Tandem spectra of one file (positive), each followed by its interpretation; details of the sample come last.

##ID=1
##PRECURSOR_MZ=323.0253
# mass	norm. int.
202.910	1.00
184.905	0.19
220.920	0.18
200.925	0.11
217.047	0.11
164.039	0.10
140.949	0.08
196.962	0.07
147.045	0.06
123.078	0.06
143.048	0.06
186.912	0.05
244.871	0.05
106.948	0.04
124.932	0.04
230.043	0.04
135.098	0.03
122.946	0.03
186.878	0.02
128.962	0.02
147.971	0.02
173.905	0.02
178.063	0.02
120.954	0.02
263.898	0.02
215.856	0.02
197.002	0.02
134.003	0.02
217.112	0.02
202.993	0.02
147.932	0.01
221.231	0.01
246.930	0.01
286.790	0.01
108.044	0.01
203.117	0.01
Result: Reads as inorganic or metal-containing ion. Estimated probability 0.65. RT 5.1 min.

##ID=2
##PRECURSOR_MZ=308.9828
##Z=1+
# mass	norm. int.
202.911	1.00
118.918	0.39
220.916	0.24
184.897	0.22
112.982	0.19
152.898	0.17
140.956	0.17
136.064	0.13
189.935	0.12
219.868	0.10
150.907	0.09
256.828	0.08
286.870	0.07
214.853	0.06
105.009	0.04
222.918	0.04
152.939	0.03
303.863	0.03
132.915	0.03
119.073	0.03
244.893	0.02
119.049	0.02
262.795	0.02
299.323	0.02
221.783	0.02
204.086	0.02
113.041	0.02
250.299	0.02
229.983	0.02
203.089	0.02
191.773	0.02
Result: Reads as inorganic or metal-containing ion. Estimated probability 0.65. RT 5.2 min.

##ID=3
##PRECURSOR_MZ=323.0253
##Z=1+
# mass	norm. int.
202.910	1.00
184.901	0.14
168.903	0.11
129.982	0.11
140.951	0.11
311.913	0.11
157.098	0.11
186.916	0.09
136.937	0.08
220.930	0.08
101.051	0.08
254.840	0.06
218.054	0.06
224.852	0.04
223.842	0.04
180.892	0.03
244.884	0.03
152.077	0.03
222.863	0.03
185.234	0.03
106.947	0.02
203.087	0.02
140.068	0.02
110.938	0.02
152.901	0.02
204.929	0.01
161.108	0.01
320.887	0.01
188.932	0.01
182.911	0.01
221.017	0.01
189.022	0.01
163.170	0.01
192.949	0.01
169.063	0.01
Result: Reads as inorganic or metal-containing ion. Estimated probability 0.65. RT 5.3 min.

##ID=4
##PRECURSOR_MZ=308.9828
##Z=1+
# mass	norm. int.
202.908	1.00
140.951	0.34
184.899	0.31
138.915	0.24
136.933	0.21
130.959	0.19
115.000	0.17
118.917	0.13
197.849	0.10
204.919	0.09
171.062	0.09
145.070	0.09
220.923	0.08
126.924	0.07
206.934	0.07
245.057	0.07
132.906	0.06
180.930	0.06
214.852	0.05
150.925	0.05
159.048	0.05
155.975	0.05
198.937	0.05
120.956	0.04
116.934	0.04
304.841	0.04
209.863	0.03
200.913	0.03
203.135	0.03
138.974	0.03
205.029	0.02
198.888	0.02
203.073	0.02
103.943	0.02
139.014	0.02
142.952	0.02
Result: Reads as inorganic or metal-containing ion. Estimated probability 0.65. RT 5.3 min.

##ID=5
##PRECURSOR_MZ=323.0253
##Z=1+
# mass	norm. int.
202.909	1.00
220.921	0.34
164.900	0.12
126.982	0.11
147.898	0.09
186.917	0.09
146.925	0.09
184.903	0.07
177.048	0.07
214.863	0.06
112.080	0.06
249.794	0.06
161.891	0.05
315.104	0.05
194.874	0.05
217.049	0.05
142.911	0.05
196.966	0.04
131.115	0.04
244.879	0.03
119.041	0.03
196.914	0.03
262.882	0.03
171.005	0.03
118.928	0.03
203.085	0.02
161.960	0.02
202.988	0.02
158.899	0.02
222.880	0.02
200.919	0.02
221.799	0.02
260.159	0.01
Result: Reads as inorganic or metal-containing ion. Estimated probability 0.65. RT 5.4 min.

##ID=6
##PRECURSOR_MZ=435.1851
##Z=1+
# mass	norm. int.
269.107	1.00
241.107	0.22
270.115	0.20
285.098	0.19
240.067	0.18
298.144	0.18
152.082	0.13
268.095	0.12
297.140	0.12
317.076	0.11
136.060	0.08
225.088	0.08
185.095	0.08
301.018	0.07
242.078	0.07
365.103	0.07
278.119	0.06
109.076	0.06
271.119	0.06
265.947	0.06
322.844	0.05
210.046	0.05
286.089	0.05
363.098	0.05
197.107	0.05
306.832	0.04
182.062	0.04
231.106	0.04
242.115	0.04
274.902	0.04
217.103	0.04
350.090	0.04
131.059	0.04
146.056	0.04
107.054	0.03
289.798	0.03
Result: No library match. No confident formula. Low-mass fragments fit 152.082 C7H10N3O+, 109.076 C6H9N2+. RT 5.4 min.

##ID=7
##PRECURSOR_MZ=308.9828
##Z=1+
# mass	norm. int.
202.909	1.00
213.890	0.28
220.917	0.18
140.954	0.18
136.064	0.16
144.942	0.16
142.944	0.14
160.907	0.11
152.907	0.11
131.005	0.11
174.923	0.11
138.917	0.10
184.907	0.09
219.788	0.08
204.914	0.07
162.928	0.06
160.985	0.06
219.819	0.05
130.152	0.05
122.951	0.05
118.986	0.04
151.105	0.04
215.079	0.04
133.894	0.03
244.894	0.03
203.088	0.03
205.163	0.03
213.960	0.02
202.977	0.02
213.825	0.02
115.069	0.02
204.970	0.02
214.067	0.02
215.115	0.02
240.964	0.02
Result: Reads as inorganic or metal-containing ion. Estimated probability 0.65. RT 5.4 min.

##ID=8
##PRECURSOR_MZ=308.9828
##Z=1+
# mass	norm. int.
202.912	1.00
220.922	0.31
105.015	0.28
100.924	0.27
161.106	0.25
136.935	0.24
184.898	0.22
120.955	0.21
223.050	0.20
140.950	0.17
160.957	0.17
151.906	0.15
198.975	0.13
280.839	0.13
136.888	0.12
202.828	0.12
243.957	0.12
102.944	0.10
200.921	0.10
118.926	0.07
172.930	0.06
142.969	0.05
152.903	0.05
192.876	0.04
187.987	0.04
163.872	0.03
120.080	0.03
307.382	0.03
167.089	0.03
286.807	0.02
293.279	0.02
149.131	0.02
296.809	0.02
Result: Reads as inorganic or metal-containing ion. Estimated probability 0.65. RT 5.5 min.

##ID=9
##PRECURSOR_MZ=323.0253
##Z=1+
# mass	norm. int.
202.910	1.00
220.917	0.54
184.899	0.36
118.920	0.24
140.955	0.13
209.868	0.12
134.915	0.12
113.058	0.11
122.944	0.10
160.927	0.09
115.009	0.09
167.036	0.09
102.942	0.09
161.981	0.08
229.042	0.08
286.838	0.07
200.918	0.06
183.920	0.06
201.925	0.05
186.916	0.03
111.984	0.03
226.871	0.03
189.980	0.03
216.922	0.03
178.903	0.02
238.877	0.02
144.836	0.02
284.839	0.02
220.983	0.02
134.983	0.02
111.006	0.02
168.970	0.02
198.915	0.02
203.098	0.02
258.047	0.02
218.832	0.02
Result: Reads as inorganic or metal-containing ion. Estimated probability 0.65. RT 5.6 min.

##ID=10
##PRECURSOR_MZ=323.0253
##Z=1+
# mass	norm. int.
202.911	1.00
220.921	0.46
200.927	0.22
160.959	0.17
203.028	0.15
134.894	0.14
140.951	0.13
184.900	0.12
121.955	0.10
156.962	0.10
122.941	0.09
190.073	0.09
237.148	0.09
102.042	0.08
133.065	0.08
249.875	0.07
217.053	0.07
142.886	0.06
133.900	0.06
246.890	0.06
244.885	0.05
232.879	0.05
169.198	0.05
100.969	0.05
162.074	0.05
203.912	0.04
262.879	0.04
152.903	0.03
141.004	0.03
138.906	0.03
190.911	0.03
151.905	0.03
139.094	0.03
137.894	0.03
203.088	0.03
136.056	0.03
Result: Reads as inorganic or metal-containing ion. Estimated probability 0.65. RT 5.7 min.

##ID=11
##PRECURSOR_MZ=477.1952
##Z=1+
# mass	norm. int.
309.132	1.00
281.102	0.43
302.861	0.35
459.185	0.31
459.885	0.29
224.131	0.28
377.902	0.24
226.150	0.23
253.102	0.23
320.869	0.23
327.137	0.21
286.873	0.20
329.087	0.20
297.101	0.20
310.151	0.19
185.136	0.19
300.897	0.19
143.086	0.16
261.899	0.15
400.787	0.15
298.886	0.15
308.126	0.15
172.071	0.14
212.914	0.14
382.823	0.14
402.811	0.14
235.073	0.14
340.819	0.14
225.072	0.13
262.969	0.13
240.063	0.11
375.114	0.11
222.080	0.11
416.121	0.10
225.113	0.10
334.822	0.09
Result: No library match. No confident formula. Precursor loses H2O to 459.185. Low-mass fragments fit 143.086 C11H11+. RT 5.8 min.

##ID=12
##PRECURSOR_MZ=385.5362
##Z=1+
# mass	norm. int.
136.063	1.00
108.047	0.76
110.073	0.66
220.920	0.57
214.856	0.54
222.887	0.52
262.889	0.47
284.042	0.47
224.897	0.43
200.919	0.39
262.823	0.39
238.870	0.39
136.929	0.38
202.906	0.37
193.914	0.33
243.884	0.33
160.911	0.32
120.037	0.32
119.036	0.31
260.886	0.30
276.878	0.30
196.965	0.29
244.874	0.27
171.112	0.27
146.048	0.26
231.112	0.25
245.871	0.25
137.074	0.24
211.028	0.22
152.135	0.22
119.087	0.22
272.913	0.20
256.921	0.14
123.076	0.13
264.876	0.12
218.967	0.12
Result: Reads as inorganic or metal-containing ion. Estimated probability 0.65. RT 5.8 min.

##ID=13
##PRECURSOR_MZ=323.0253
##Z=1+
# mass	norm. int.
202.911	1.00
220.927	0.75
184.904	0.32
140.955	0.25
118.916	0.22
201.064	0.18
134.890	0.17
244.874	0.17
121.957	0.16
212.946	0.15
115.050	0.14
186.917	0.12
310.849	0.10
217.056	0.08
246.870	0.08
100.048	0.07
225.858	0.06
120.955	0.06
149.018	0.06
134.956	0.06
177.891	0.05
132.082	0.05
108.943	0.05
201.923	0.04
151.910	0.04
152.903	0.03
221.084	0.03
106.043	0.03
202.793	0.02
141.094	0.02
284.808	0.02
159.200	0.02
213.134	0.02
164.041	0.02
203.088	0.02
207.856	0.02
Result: Reads as inorganic or metal-containing ion. Estimated probability 0.65. RT 5.8 min.

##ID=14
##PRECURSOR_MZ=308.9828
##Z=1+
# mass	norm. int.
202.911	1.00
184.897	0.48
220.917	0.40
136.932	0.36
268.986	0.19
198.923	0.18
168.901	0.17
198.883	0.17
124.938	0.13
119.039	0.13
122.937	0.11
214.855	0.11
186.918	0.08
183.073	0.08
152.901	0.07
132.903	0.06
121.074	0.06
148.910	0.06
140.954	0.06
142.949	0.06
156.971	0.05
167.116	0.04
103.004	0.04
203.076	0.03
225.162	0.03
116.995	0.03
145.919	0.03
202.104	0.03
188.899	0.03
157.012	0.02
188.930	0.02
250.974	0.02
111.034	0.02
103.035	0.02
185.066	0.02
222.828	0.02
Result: Reads as inorganic or metal-containing ion. Estimated probability 0.65. RT 5.9 min.

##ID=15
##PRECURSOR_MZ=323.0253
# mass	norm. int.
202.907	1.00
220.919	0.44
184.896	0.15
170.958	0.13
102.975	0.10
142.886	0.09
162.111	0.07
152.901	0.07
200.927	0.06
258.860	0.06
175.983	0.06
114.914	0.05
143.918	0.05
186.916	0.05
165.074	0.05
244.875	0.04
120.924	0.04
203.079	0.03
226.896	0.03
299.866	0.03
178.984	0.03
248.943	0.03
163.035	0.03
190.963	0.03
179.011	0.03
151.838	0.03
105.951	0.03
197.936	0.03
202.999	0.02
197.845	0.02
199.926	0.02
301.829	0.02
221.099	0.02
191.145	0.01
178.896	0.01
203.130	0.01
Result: Reads as inorganic or metal-containing ion. Estimated probability 0.65. RT 6.0 min.

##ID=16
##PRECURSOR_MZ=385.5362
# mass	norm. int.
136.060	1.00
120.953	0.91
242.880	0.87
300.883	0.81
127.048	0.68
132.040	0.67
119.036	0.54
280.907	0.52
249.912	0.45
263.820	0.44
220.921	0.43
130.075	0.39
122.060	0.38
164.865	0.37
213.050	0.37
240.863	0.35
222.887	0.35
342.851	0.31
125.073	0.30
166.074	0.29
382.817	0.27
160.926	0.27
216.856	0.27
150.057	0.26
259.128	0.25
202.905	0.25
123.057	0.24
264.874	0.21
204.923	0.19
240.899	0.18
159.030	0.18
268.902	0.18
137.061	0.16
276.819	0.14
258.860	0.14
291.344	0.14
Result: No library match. No confident formula. Low-mass fragments fit 159.030 C6H7O5+, 119.036 C5H3N4+. RT 6.0 min.

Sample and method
Listed for the study as a whole: Human, Rat, Mouse, Monkey
Mass spectrometer: 6530 QTOF/MS
This injection: time: 4 h; material: liver microsomes
Project: sildenafil citrate in vitro metabolism data at human, rat, mouse, monkey, dog microsome
